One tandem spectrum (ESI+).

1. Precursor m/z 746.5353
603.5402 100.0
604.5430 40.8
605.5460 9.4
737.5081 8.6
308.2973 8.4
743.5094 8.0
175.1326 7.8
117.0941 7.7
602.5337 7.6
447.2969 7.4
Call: No annotation. Observed at 9.9 min.

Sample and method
Source given for the study: food metagenome
MS platform: maXis
Beverage category: complex
Material: strawberry protein shake
Extract: ethanol extraction
Method: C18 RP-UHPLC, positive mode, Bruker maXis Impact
Data set: GFOP beverage
MassIVE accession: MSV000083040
